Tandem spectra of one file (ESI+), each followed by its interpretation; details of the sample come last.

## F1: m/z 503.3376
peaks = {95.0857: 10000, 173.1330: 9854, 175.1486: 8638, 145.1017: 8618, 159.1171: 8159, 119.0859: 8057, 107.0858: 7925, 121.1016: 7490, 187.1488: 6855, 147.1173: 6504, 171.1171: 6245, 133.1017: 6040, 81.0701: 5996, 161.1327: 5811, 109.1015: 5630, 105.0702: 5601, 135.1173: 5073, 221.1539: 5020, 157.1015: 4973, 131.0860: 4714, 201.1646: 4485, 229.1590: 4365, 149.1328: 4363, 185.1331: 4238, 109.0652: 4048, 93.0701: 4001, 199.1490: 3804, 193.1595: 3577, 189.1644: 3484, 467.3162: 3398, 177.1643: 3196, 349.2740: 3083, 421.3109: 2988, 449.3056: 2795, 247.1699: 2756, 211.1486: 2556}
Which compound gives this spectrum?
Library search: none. No formula scored well. Losses from the precursor: 2 H2O to 467.3162, 3 H2O to 449.3056. Low-mass fragments fit 173.1330 C13H17+, 171.1171 C13H15+, 161.1327 C12H17+, 159.1171 C12H15+, 157.1015 C12H13+, 149.1328 C11H17+, 147.1173 C11H15+, 145.1017 C11H13+, 135.1173 C10H15+, 133.1017 C10H13+, 131.0860 C10H11+, 121.1016 C9H13+, 119.0859 C9H11+, 109.1015 C8H13+, 109.0652 C7H9O+, 107.0858 C8H11+, 105.0702 C8H9+, 95.0857 C7H11+, 93.0701 C7H9+, 81.0701 C6H9+. RT = 3.9 min

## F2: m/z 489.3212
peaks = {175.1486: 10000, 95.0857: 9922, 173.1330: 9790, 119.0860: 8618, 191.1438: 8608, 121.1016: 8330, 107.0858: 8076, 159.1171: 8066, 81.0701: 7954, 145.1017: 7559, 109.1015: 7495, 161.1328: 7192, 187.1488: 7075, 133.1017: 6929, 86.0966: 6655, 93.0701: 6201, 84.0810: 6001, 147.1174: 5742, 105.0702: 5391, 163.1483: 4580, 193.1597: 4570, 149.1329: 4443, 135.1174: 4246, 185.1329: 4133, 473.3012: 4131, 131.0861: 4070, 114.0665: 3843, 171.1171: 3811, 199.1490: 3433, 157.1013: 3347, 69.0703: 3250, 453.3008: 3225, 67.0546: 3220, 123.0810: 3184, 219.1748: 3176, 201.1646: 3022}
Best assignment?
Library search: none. No formula scored well. Losses from the precursor: 2 H2O to 453.3008. Low-mass fragments fit 173.1330 C13H17+, 171.1171 C13H15+, 163.1483 C12H19+, 161.1328 C12H17+, 159.1171 C12H15+, 157.1013 C12H13+, 149.1329 C11H17+, 147.1174 C11H15+, 145.1017 C11H13+, 135.1174 C10H15+, 133.1017 C10H13+, 131.0861 C10H11+, 123.0810 C8H11O+, 121.1016 C9H13+, 119.0860 C9H11+, 114.0665 C4H8N3O+, 109.1015 C8H13+, 107.0858 C8H11+, 105.0702 C8H9+, 95.0857 C7H11+, 93.0701 C7H9+, 86.0966 C5H12N+, 84.0810 C5H10N+, 81.0701 C6H9+, 69.0703 C5H9+, 67.0546 C5H7+. Often a marker: 86.0966 (leucine or isoleucine immonium), 84.0810 (lysine or pipecolate immonium); isomers are possible. RT = 4.0 min

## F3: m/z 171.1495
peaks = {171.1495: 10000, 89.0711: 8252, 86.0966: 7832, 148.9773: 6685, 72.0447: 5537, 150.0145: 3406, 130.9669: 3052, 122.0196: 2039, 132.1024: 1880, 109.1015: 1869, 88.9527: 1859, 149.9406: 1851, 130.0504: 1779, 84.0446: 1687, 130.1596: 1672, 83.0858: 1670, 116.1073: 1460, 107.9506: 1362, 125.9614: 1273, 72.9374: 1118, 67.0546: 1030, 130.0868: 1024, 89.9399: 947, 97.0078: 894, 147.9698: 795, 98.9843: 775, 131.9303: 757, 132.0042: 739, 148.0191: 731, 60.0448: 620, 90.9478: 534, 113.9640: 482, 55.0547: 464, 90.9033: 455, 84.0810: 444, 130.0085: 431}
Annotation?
Ion formula C9H19N2O+; adduct and structure open. A better scan would help confirm this. RT = 4.1 min

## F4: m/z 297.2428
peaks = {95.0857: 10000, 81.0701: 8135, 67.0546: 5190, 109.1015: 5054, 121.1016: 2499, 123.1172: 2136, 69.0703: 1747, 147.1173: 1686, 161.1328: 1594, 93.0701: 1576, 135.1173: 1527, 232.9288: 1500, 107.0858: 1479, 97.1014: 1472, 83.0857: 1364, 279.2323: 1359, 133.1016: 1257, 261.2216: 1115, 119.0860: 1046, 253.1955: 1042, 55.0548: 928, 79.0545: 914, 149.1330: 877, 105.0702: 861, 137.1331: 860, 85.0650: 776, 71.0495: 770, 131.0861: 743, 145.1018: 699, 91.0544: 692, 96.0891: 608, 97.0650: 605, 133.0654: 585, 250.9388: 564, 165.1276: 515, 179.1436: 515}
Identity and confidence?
A weak lead: FA 18:1;O2, C18H34O4, [M+H-H2O]+. (p = 0.55). RT = 4.2 min.
Peak formulas, by exact mass: 279.2323 C18H31O2+ (H2O lost); 261.2216 C18H29O+ (2 H2O lost); 179.1436 C12H19O+ (C6H14O2 lost); 165.1276 C11H17O+ (C7H16O2 lost); 161.1328 C12H17+ (C6H16O3 lost); 149.1330 C11H17+ (C7H16O3 lost); 147.1173 C11H15+ (C7H18O3 lost); 145.1018 C11H13+ (C7H20O3 lost); 137.1331 C10H17+ (C8H16O3 lost); 135.1173 C10H15+ (C8H18O3 lost); 133.1016 C10H13+ (C8H20O3 lost); 133.0654 C9H9O+ (C9H24O2 lost); 131.0861 C10H11+ (C8H22O3 lost); 123.1172 C9H15+ (C9H18O3 lost); 121.1016 C9H13+ (C9H20O3 lost); 119.0860 C9H11+ (C9H22O3 lost); 109.1015 C8H13+ (C10H20O3 lost); 107.0858 C8H11+ (C10H22O3 lost); 105.0702 C8H9+ (C10H24O3 lost); 97.1014 C7H13+; 97.0650 C6H9O+; 95.0857 C7H11+; 93.0701 C7H9+; 91.0544 C7H7+; 85.0650 C5H9O+; 83.0857 C6H11+; 81.0701 C6H9+; 79.0545 C6H7+; 71.0495 C4H7O+; 69.0703 C5H9+; 67.0546 C5H7+; 55.0548 C4H7+

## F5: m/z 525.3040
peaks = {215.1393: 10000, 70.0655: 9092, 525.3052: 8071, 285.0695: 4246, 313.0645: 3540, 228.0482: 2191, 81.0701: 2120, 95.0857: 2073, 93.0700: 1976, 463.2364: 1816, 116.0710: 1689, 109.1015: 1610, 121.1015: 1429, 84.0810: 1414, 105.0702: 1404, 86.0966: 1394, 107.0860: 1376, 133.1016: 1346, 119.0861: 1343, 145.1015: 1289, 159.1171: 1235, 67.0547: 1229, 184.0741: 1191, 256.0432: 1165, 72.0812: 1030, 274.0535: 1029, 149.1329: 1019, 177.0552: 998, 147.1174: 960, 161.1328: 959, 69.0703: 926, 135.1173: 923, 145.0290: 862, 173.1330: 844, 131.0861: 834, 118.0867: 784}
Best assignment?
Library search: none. No formula scored well. Low-mass fragments fit 173.1330 C13H17+, 161.1328 C12H17+, 159.1171 C12H15+, 149.1329 C11H17+, 147.1174 C11H15+, 145.1015 C11H13+, 135.1173 C10H15+, 133.1016 C10H13+, 131.0861 C10H11+, 121.1015 C9H13+, 119.0861 C9H11+, 118.0867 C5H12NO2+, 116.0710 C5H10NO2+, 109.1015 C8H13+, 107.0860 C8H11+, 105.0702 C8H9+, 95.0857 C7H11+, 93.0700 C7H9+, 86.0966 C5H12N+, 84.0810 C5H10N+, 81.0701 C6H9+, 72.0812 C4H10N+, 70.0655 C4H8N+, 69.0703 C5H9+, 67.0547 C5H7+. Often a marker: 70.0655 (proline immonium); isomers are possible. RT = 4.0 min

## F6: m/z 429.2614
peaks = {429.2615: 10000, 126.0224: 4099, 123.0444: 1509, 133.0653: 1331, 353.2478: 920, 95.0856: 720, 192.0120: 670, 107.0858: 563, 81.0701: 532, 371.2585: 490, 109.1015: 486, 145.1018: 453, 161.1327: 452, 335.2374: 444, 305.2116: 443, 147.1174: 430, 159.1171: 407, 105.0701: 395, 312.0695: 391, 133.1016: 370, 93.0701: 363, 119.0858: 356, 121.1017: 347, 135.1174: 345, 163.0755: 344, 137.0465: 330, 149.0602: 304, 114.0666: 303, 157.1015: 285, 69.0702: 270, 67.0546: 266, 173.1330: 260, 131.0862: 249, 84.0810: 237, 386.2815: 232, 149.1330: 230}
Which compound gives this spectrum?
Likely formula C24H38O5 ([M+Na]+, ion C24H38NaO5+). A better scan would help confirm this. (p = 0.89). RT = 4.0 min.
Ranked candidates for C24H38O5 [M+Na]+: 3-Dehydrocholic acid, CC(CCC(=O)O)C1CCC2C3C(O)CC4CC(=O)CCC4(C)C3CC(O)C12C, p=0.32; CC(CCC(=O)O)C1CC(=O)C2C3CCC4CC(O)CCC4(C)C3CC(O)C12C, p=0.04; 3alpha,6beta,7beta-Trihydroxy-5beta-chol-22-en-24-oic Acid, CC(C=CC(=O)O)C1CCC2C3C(O)C(O)C4CC(O)CCC4(C)C3CCC12C, p=0.03; other, p=0.61
Peak formulas, by exact mass: 429.2615 precursor; 371.2585 C24H35O3+ (H3NaO2 lost); 353.2478 C24H33O2+ (H5NaO3 lost); 335.2374 C24H31O+ (H7NaO4 lost); 305.2116 C19H29O3+ (C5H9NaO2 lost); 173.1330 C13H17+; 163.0755 C10H11O2+; 161.1327 C12H17+; 159.1171 C12H15+; 157.1015 C12H13+; 149.1330 C11H17+; 149.0602 C9H9O2+; 147.1174 C11H15+; 145.1018 C11H13+; 135.1174 C10H15+; 133.1016 C10H13+; 133.0653 C9H9O+; 131.0862 C10H11+; 123.0444 C7H7O2+; 121.1017 C9H13+; 119.0858 C9H11+; 109.1015 C8H13+; 107.0858 C8H11+; 105.0701 C8H9+; 95.0856 C7H11+; 93.0701 C7H9+; 81.0701 C6H9+; 69.0702 C5H9+; 67.0546 C5H7+

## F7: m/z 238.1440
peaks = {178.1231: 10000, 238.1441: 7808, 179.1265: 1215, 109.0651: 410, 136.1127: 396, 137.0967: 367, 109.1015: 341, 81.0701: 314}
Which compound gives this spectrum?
Likely formula C13H19NO3 ([M+H]+, ion C13H20NO3+). (p = 0.77). RT = 4.0 min.
Peak formulas, by exact mass: 238.1441 precursor; 178.1231 C11H16NO+ (C2H4O2 lost); 109.0651 C7H9O+ (C6H11NO2 lost)

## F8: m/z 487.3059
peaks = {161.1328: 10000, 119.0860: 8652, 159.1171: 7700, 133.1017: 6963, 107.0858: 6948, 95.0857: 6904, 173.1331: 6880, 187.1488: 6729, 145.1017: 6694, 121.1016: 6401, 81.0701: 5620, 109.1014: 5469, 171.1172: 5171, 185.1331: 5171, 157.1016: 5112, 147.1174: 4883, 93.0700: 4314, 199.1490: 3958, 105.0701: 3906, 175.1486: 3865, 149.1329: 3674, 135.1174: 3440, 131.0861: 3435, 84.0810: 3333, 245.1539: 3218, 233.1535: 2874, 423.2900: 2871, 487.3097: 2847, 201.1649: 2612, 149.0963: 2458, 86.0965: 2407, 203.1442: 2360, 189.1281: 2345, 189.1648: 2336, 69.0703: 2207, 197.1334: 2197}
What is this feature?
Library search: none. No formula scored well. Losses from the precursor: CH2O2 + H2O to 423.2900. Low-mass fragments fit 173.1331 C13H17+, 171.1172 C13H15+, 161.1328 C12H17+, 159.1171 C12H15+, 157.1016 C12H13+, 149.1329 C11H17+, 149.0963 C10H13O+, 147.1174 C11H15+, 145.1017 C11H13+, 135.1174 C10H15+, 133.1017 C10H13+, 131.0861 C10H11+, 121.1016 C9H13+, 119.0860 C9H11+, 109.1014 C8H13+, 107.0858 C8H11+, 105.0701 C8H9+, 95.0857 C7H11+, 93.0700 C7H9+, 86.0965 C5H12N+, 84.0810 C5H10N+, 81.0701 C6H9+, 69.0703 C5H9+. Often a marker: 86.0965 (leucine or isoleucine immonium), 84.0810 (lysine or pipecolate immonium); isomers are possible. RT = 4.1 min

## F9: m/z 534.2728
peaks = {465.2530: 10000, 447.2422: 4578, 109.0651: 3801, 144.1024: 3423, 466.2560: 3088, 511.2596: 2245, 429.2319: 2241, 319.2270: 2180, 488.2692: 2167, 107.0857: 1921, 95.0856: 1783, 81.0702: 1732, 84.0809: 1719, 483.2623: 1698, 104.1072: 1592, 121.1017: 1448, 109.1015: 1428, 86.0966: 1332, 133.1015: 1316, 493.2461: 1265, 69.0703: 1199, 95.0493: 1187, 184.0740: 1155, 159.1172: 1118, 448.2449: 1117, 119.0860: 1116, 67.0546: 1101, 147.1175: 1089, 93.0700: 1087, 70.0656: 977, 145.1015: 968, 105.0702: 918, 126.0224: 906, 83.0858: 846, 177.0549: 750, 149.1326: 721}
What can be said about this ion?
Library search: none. Tentative formulas, best first: C25H44NO9S+ (score 0.35, explains 95%). Losses from the precursor: CH2O2 to 488.2692. Low-mass fragments fit 159.1172 C12H15+, 149.1326 C11H17+, 147.1175 C11H15+, 145.1015 C11H13+, 144.1024 C7H14NO2+, 133.1015 C10H13+, 121.1017 C9H13+, 119.0860 C9H11+, 109.1015 C8H13+, 109.0651 C7H9O+, 107.0857 C8H11+, 105.0702 C8H9+, 104.1072 C5H14NO+, 95.0856 C7H11+, 95.0493 C6H7O+, 93.0700 C7H9+, 86.0966 C5H12N+, 84.0809 C5H10N+, 83.0858 C6H11+, 81.0702 C6H9+, 70.0656 C4H8N+, 69.0703 C5H9+, 67.0546 C5H7+. Often a marker: 104.1072 (choline), 84.0809 (lysine or pipecolate immonium); isomers are possible. RT = 4.0 min

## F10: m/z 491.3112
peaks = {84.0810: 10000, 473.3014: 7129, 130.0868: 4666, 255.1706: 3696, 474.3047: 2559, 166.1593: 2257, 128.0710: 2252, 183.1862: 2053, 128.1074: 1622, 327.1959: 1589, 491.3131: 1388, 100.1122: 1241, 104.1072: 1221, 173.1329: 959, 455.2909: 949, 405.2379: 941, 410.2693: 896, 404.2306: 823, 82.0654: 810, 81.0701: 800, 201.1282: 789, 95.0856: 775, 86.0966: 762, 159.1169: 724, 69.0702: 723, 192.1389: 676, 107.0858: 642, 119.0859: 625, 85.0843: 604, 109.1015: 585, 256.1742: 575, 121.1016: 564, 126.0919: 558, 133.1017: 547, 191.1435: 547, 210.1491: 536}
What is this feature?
Best ion formula, uncertain: C27H43N2O6+. (p = 0.77). RT = 4.0 min.
Peak formulas, by exact mass: 491.3131 precursor; 473.3014 C27H41N2O5+ (H2O lost); 455.2909 C27H39N2O4+ (2 H2O lost); 410.2693 C26H36NO3+ (CH7NO3 lost); 405.2379 C22H33N2O5+ (C5H10O lost); 327.1959 C21H27O3+ (C6H16N2O3 lost); 255.1706 C13H23N2O3+; 210.1491 C12H20NO2+; 201.1282 C14H17O+; 192.1389 C12H18NO+; 191.1435 C13H19O+; 183.1862 C11H23N2+; 173.1329 C13H17+; 166.1593 C11H20N+; 159.1169 C12H15+; 133.1017 C10H13+; 130.0868 C6H12NO2+; 128.1074 C7H14NO+; 128.0710 C6H10NO2+; 126.0919 C7H12NO+; 121.1016 C9H13+; 119.0859 C9H11+; 109.1015 C8H13+; 107.0858 C8H11+; 104.1072 C5H14NO+; 100.1122 C6H14N+; 95.0856 C7H11+; 86.0966 C5H12N+; 84.0810 C5H10N+; 82.0654 C5H8N+; 81.0701 C6H9+; 69.0702 C5H9+

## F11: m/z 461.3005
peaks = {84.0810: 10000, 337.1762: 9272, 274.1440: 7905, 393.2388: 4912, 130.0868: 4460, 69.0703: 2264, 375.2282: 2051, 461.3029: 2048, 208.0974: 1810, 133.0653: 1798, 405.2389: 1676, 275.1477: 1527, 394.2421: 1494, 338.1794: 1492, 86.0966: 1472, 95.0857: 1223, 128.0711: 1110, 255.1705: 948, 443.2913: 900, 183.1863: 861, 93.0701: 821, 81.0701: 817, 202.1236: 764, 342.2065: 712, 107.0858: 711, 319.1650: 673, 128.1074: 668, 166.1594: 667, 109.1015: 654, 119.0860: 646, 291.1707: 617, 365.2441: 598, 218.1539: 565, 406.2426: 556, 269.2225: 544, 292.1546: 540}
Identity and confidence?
Likely formula C26H40N2O5 ([M+H]+, ion C26H41N2O5+). (p = 0.88). RT = 4.0 min.
Peak formulas, by exact mass: 461.3029 precursor; 443.2913 C26H39N2O4+ (H2O lost); 405.2389 C22H33N2O5+ (C4H8 lost); 393.2388 C21H33N2O5+ (C5H8 lost); 375.2282 C21H31N2O4+ (C5H10O lost); 365.2441 C20H33N2O4+ (C6H8O lost); 342.2065 C21H28NO3+ (C5H13NO2 lost); 337.1762 C17H25N2O5+ (C9H16 lost); 319.1650 C17H23N2O4+ (C9H18O lost); 292.1546 C16H22NO4+ (C10H19NO lost); 291.1707 C16H23N2O3+ (C10H18O2 lost); 274.1440 C16H20NO3+ (C10H21NO2 lost); 269.2225 C15H29N2O2+ (C11H12O3 lost); 255.1705 C13H23N2O3+; 218.1539 C14H20NO+; 208.0974 C11H14NO3+; 202.1236 C13H16NO+; 183.1863 C11H23N2+; 166.1594 C11H20N+; 133.0653 C9H9O+; 130.0868 C6H12NO2+; 128.1074 C7H14NO+; 128.0711 C6H10NO2+; 119.0860 C9H11+; 109.1015 C8H13+; 107.0858 C8H11+; 95.0857 C7H11+; 93.0701 C7H9+; 86.0966 C5H12N+; 84.0810 C5H10N+; 81.0701 C6H9+; 69.0703 C5H9+

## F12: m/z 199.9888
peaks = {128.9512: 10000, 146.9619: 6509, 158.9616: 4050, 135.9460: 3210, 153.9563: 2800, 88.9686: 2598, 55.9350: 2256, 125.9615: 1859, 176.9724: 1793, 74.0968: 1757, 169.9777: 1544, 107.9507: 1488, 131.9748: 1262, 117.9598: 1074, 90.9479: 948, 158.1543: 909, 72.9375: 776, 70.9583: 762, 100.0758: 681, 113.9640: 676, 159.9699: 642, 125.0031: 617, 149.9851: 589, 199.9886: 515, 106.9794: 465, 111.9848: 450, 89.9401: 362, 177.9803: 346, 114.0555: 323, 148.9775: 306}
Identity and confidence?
Reads as inorganic or metal-containing ion. (p = 0.80). RT = 4.1 min

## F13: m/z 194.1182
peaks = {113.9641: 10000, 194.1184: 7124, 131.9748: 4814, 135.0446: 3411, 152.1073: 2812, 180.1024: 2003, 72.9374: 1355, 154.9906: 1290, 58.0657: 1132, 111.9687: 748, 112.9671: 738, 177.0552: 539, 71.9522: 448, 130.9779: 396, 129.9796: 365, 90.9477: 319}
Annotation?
Best ion formula, uncertain: C11H16NO2+. Much of the strong signal is not assigned to this ion. RT = 4.0 min

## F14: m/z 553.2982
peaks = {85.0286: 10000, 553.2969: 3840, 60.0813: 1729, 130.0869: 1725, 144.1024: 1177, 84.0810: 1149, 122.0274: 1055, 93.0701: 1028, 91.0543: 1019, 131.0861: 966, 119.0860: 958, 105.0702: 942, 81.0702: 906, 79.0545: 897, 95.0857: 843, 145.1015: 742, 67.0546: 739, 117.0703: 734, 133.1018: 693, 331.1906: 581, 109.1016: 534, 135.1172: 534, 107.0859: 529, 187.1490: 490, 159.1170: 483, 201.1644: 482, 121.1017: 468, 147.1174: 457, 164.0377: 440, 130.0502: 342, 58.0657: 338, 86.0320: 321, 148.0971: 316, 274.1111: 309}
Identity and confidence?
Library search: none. No formula scored well. Low-mass fragments fit 145.1015 C11H13+, 144.1024 C7H14NO2+, 135.1172 C10H15+, 133.1018 C10H13+, 131.0861 C10H11+, 130.0869 C6H12NO2+, 119.0860 C9H11+, 117.0703 C9H9+, 109.1016 C8H13+, 107.0859 C8H11+, 105.0702 C8H9+, 95.0857 C7H11+, 93.0701 C7H9+, 91.0543 C7H7+, 85.0286 C4H5O2+, 84.0810 C5H10N+, 81.0702 C6H9+, 79.0545 C6H7+, 67.0546 C5H7+, 60.0813 C3H10N+. Often a marker: 85.0286 (the acylcarnitine marker); isomers are possible. RT = 4.1 min

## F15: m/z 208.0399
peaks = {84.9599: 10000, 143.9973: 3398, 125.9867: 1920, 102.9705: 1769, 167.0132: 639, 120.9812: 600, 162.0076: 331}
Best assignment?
Probably not a sample metabolite as such: calcium adduct ion, CaC7H10N3O2+. (p = 0.80). RT = 4.1 min

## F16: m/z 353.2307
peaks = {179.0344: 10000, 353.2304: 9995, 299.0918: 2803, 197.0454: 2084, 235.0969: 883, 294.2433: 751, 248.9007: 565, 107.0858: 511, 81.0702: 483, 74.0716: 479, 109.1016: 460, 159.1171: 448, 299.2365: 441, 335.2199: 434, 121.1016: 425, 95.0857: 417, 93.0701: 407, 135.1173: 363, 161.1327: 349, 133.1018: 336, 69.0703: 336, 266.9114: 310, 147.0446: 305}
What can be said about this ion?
Best ion formula, uncertain: C18H34NaO5+. A better scan would help confirm this. RT = 4.1 min

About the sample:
Source: Mus musculus
Mass spectrometer: Q-Exactive
Preparation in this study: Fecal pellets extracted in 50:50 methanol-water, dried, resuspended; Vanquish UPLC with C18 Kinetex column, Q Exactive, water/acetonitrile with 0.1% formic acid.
Material: feces
Title: assorted dataset
Tags: hypoxia atherosclerosis sleep apnea
